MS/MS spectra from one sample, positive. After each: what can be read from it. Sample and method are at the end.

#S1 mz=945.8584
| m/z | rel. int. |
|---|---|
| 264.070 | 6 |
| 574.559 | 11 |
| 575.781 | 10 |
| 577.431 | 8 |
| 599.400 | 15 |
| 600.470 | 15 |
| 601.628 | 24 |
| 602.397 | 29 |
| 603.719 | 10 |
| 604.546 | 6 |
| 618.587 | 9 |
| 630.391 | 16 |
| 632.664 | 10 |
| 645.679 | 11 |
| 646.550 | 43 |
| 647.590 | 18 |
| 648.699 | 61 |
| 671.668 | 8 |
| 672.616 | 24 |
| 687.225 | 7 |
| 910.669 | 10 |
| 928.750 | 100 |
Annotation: Tentative composition C59H113N2O6+. Another ion of the same compound would help confirm this. Confidence 0.61. Eluted at 25.4 min.

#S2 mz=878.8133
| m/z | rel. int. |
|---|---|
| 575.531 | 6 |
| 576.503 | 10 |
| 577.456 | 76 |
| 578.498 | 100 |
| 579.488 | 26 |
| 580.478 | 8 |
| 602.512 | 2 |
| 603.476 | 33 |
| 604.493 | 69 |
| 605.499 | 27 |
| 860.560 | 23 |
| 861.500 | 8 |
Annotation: Ion formula C55H108NO6+; adduct and structure open. Some main peaks are unassigned, so the spectrum may be mixed. Eluted at 25.4 min.

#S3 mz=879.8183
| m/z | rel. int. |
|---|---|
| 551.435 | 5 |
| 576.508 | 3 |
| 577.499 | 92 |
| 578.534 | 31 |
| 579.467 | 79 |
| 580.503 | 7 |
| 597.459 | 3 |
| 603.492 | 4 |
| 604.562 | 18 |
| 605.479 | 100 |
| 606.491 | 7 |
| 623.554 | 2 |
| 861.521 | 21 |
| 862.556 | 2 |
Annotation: Tentative composition C55H108NO6+. What was isolated is the M+1 isotope of that ion. Eluted at 25.5 min.

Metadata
Species: Mus musculus
MS platform: LTQ-FT Thermo Scientific
Sample metadata: material: hepatocyte lipid droplets; method: phospholipid positive mode LC-MS, FT-ICR; genotype: wild type; treatment: fasted, normal chow diet
Project: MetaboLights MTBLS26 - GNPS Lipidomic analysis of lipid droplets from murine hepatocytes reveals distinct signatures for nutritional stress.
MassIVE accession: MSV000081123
